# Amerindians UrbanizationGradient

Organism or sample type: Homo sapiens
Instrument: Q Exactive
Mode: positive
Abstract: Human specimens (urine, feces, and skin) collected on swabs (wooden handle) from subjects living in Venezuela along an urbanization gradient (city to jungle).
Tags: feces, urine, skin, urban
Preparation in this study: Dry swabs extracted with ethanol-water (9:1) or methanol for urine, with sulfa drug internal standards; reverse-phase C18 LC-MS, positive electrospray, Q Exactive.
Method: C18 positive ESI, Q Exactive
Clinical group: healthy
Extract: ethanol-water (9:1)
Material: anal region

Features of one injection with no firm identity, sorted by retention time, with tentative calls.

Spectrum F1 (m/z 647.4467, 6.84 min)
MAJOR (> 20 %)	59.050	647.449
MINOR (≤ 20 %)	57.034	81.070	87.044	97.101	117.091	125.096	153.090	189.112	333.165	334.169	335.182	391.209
Ion C36H64NaO8+, likely [M+Na]+ of C36H64O8; structure open. A better scan would help confirm this.
Fragment ions: m/z 647.449 C36H64NaO8+ (precursor); m/z 391.209 C20H32NaO6+; m/z 335.182 C17H28NaO5+; m/z 189.112 C9H17O4+; m/z 153.090 C9H13O2+; m/z 117.091 C6H13O2+; m/z 97.101 C7H13+; m/z 87.044 C4H7O2+; m/z 81.070 C6H9+; m/z 59.050 C3H7O+; m/z 57.034 C3H5O+

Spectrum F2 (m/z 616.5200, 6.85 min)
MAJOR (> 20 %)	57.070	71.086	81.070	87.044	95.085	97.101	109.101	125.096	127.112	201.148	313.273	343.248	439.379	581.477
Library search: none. Formula: undetermined. Fragments with one fitting formula: 109.101 C8H13+, 97.101 C7H13+, 95.085 C7H11+, 87.044 C4H7O2+, 81.070 C6H9+, 71.086 C5H11+, 57.070 C4H9+.

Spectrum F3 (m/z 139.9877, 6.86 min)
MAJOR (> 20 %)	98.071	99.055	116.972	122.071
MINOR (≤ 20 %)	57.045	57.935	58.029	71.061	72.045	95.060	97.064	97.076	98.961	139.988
Likely inorganic or metal-containing ion. A better scan would help confirm this.

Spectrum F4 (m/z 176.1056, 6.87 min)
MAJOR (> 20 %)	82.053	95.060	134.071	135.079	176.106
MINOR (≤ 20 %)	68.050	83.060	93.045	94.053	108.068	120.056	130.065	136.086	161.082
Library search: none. Formula: undetermined. Fragments with one fitting formula: 68.050 C4H6N+.

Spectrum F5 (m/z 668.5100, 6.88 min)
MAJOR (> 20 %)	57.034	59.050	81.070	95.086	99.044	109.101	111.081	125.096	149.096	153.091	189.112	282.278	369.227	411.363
Best ion formula, uncertain: C38H70NO8+. A better scan would help confirm this.
Fragment ions: m/z 369.227 C20H33O6+; m/z 282.278 C18H36NO+; m/z 189.112 C9H17O4+; m/z 153.091 C9H13O2+; m/z 149.096 C10H13O+; m/z 111.081 C7H11O+; m/z 109.101 C8H13+; m/z 99.044 C5H7O2+; m/z 95.086 C7H11+; m/z 81.070 C6H9+; m/z 59.050 C3H7O+; m/z 57.034 C3H5O+

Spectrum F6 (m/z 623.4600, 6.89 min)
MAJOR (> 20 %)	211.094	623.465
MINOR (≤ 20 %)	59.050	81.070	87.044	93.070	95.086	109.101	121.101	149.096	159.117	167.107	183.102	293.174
Best ion formula, uncertain: C38H64NaO5+. This ion alone may not settle the call.
Fragment ions: m/z 623.465 C38H64NaO5+ (precursor); m/z 293.174 C17H25O4+; m/z 211.094 C9H16NaO4+; m/z 183.102 C10H15O3+; m/z 167.107 C10H15O2+; m/z 159.117 C12H15+; m/z 149.096 C10H13O+; m/z 109.101 C8H13+; m/z 95.086 C7H11+; m/z 93.070 C7H9+; m/z 87.044 C4H7O2+; m/z 81.070 C6H9+; m/z 59.050 C3H7O+

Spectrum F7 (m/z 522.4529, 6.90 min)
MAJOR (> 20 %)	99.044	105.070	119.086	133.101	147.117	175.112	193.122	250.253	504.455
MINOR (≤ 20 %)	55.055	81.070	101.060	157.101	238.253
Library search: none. Candidate ion formulas, none certain: C32H60NO4+ 0.48. Fragments with one fitting formula: 157.101 C12H13+, 147.117 C11H15+, 119.086 C9H11+, 105.070 C8H9+, 81.070 C6H9+, 55.055 C4H7+.

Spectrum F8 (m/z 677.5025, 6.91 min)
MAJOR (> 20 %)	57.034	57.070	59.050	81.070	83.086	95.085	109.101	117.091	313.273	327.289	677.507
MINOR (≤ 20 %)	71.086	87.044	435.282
Ion C37H70N2NaO7+, likely [M+Na]+ of C37H70N2O7; structure open. This ion alone may not settle the call.
Fragment ions: m/z 677.507 C37H70N2NaO7+ (precursor); m/z 435.282 C22H40N2NaO5+; m/z 327.289 C20H39O3+; m/z 313.273 C19H37O3+; m/z 117.091 C6H13O2+; m/z 109.101 C8H13+; m/z 95.085 C7H11+; m/z 87.044 C4H7O2+; m/z 83.086 C6H11+; m/z 81.070 C6H9+; m/z 71.086 C5H11+; m/z 59.050 C3H7O+; m/z 57.070 C4H9+; m/z 57.034 C3H5O+

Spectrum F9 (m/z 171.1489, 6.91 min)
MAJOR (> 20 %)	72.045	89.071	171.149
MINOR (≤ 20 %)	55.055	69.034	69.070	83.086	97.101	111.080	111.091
Ion C9H19N2O+, likely [M+H]+ of C9H18N2O; structure open.
Ranked candidates for C9H18N2O [M+H]+: 3-Cyclohexyl-1,1-dimethylurea, CN(C)C(=O)NC1CCCCC1, p=0.28; other, p=0.72
Fragment ions: m/z 171.149 C9H19N2O+ (precursor); m/z 97.101 C7H13+ loss of C2H6N2O; m/z 89.071 C3H9N2O+ loss of C6H10; m/z 83.086 C6H11+ loss of C3H8N2O; m/z 72.045 C3H6NO+ loss of C6H13N; m/z 55.055 C4H7+

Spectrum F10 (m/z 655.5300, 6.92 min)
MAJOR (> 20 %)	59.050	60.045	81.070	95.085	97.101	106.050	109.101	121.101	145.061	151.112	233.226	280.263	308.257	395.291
Ion C37H71N2O7+, likely [M+H]+ of C37H70N2O7; structure open.
Ranked candidates for C37H70N2O7 [M+H]+: CC(C)CCCCCCCCCCCC(=O)OC(CCCCCCCCCCCC(C)C)CC(=O)NCC(=O)NC(CO)C(=O)O, p=0.30; NAGlySer 15:0/17:0, CCCCCCCCCCCCCCC(=O)OC(CCCCCCCC)CCCCCCCC(=O)NCC(=O)NC(CO)C(=O)O, p=0.03; other, p=0.67
Fragment ions: m/z 395.291 C22H39N2O4+; m/z 308.257 C19H34NO2+; m/z 280.263 C18H34NO+; m/z 233.226 C17H29+; m/z 151.112 C10H15O+; m/z 145.061 C5H9N2O3+; m/z 109.101 C8H13+; m/z 106.050 C3H8NO3+; m/z 97.101 C7H13+; m/z 95.085 C7H11+; m/z 81.070 C6H9+; m/z 60.045 C2H6NO+; m/z 59.050 C3H7O+

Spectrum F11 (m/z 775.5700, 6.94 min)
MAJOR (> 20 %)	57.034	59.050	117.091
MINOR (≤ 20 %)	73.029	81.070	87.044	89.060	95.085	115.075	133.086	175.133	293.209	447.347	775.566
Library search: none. Formula: undetermined. Fragments with one fitting formula: 95.085 C7H11+, 89.060 C4H9O2+, 87.044 C4H7O2+, 81.070 C6H9+, 73.029 C3H5O2+, 59.050 C3H7O+, 57.034 C3H5O+.

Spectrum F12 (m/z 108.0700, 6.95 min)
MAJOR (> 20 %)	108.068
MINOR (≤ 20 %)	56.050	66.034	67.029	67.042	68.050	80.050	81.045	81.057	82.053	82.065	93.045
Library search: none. Formula: undetermined. Fragments with one fitting formula: 93.045 C5H5N2+, 81.045 C4H5N2+, 80.050 C5H6N+, 68.050 C4H6N+, 67.029 C3H3N2+, 66.034 C4H4N+.

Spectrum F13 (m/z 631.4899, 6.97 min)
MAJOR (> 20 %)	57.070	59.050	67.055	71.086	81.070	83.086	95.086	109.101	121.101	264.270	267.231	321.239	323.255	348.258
The ion is C37H68NaO6+. Class: Glycerolipids. A better scan would help confirm this.
Fragment ions: m/z 323.255 C18H36NaO3+; m/z 321.239 C18H34NaO3+; m/z 109.101 C8H13+; m/z 95.086 C7H11+; m/z 83.086 C6H11+; m/z 81.070 C6H9+; m/z 71.086 C5H11+; m/z 67.055 C5H7+; m/z 59.050 C3H7O+; m/z 57.070 C4H9+

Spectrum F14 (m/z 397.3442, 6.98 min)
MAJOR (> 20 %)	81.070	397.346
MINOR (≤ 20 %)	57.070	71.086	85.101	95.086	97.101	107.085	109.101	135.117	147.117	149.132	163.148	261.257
Ion C28H45O+, likely [M+H]+ of C28H44O; structure open. Class: Steroids and steroid derivatives.
Ranked candidates for C28H44O [M+H]+: campesta-3,5-dien-7-one, CC(C)C(C)CCC(C)C1CCC2C3C(=O)C=C4C=CCCC4(C)C3CCC12C, p=0.10; other, p=0.90
Fragment ions: m/z 397.346 C28H45O+ (precursor); m/z 261.257 C19H33+; m/z 163.148 C12H19+; m/z 149.132 C11H17+; m/z 147.117 C11H15+; m/z 135.117 C10H15+; m/z 109.101 C8H13+; m/z 107.085 C8H11+; m/z 97.101 C7H13+; m/z 95.086 C7H11+; m/z 85.101 C6H13+; m/z 81.070 C6H9+; m/z 71.086 C5H11+; m/z 57.070 C4H9+

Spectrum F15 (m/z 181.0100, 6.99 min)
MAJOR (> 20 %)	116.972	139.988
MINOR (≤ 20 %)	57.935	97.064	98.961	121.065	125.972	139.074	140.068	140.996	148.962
Likely inorganic or metal-containing ion. A better scan would help confirm this.

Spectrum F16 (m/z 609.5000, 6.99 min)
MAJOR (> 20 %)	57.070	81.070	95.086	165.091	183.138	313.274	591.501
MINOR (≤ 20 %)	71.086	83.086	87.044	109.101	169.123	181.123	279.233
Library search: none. Candidate ion formulas, none certain: C37H70O4P+ 0.12. Fragments with one fitting formula: 169.123 C10H17O2+, 109.101 C8H13+, 95.086 C7H11+, 87.044 C4H7O2+, 83.086 C6H11+, 81.070 C6H9+, 71.086 C5H11+, 57.070 C4H9+.

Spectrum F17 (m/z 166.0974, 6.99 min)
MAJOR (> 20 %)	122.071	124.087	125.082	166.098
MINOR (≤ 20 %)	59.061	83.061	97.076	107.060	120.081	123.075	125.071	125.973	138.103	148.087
Ion C8H12N3O+, likely [M+H]+ of C8H11N3O; structure open.
Ranked candidates for C8H11N3O [M+H]+: N-[(2-methylpyrimidin-4-yl)methyl]acetamide, CC(=O)NCc1ccnc(C)n1, p=0.05; CC(=O)Cc1cnc(C)nc1N (in silico), p=0.05; Cc1ncc(CCC=O)c(N)n1 (in silico), p=0.03; other, p=0.87
Fragment ions: m/z 166.098 C8H12N3O+ (precursor); m/z 148.087 C8H10N3+ loss of H2O; m/z 125.071 C6H9N2O+ loss of C2H3N; m/z 124.087 C6H10N3+ loss of C2H2O; m/z 122.071 C6H8N3+ loss of C2H4O; m/z 107.060 C6H7N2+ loss of C2H5NO; m/z 83.061 C4H7N2+ loss of C4H5NO

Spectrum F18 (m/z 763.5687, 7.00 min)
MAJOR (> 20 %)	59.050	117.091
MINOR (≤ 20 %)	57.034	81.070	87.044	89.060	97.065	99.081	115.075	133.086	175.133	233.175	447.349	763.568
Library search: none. Formula: undetermined. Fragments with one fitting formula: 89.060 C4H9O2+, 87.044 C4H7O2+, 81.070 C6H9+, 59.050 C3H7O+, 57.034 C3H5O+.

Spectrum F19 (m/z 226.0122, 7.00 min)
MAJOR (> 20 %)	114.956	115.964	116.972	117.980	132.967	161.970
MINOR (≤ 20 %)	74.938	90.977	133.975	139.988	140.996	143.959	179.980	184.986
Likely inorganic or metal-containing ion.

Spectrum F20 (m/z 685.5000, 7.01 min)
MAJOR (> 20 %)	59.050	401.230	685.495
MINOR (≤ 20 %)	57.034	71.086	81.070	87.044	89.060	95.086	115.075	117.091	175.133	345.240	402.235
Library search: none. Candidate ion formulas, none certain: C42H69O7+ 0.14. Fragments with one fitting formula: 95.086 C7H11+, 89.060 C4H9O2+, 87.044 C4H7O2+, 81.070 C6H9+, 59.050 C3H7O+, 57.034 C3H5O+.

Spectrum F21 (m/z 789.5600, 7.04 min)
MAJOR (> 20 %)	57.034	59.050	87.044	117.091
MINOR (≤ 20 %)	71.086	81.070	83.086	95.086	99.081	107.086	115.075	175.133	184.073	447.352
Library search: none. Formula: undetermined. Fragments with one fitting formula: 95.086 C7H11+, 87.044 C4H7O2+, 81.070 C6H9+, 59.050 C3H7O+, 57.034 C3H5O+.

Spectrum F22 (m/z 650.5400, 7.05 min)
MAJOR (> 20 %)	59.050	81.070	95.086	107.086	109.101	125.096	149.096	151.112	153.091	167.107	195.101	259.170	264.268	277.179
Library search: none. Formula: undetermined. Fragments with one fitting formula: 149.096 C10H13O+, 109.101 C8H13+, 107.086 C8H11+, 95.086 C7H11+, 81.070 C6H9+, 59.050 C3H7O+.

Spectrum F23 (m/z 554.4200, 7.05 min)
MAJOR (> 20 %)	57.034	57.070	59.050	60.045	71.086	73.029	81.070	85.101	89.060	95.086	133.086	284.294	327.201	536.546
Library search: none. Formula: undetermined. Fragments with one fitting formula: 95.086 C7H11+, 89.060 C4H9O2+, 85.101 C6H13+, 81.070 C6H9+, 73.029 C3H5O2+, 71.086 C5H11+, 60.045 C2H6NO+, 59.050 C3H7O+, 57.070 C4H9+, 57.034 C3H5O+. Commonly read as 89.060 (polyethylene glycol unit), though other structures fit.

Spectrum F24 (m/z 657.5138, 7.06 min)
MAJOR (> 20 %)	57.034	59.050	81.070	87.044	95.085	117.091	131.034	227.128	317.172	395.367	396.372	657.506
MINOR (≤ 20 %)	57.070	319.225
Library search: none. Formula: undetermined. Fragments with one fitting formula: 95.085 C7H11+, 87.044 C4H7O2+, 81.070 C6H9+, 59.050 C3H7O+, 57.070 C4H9+, 57.034 C3H5O+.

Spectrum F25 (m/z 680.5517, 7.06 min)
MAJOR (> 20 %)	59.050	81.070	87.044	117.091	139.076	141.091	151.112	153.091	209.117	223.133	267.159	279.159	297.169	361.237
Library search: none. Formula: undetermined. Fragments with one fitting formula: 151.112 C10H15O+, 87.044 C4H7O2+, 81.070 C6H9+, 59.050 C3H7O+.

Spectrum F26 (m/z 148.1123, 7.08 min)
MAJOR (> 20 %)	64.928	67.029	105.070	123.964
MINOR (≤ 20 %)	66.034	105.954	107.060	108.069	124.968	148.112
The ion is C10H14N+. A better scan would help confirm this. Some main peaks are unassigned, so the spectrum may be mixed.

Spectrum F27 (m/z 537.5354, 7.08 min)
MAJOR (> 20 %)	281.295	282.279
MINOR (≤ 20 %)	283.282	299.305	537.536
Tentatively N-[2-(hexadecanoylamino)ethyl]hexadecanamide, CCCCCCCCCCCCCCCC(=O)NCCNC(=O)CCCCCCCCCCCCCCC or a related isomer (C34H68N2O2, [M+H]+). Class: Fatty Acyls.
Ranked candidates for C34H68N2O2 [M+H]+: N-[2-(hexadecanoylamino)ethyl]hexadecanamide, CCCCCCCCCCCCCCCC(=O)NCCNC(=O)CCCCCCCCCCCCCCC, p=0.68; other, p=0.32
Fragment ions: m/z 537.536 C34H69N2O2+ (precursor); m/z 299.305 C18H39N2O+; m/z 282.279 C18H36NO+; m/z 281.295 C18H37N2+

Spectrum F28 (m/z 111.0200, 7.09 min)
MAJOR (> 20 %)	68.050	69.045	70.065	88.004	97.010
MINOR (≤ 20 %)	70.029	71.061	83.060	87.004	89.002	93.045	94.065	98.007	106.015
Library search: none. Formula: undetermined.

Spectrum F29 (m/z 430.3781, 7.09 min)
MAJOR (> 20 %)	164.083	165.091	430.380
MINOR (≤ 20 %)	57.070	71.086	95.086	136.088	149.096	163.112	166.095	177.091	191.106	205.123
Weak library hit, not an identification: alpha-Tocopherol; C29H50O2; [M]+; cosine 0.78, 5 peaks. Formula: undetermined.
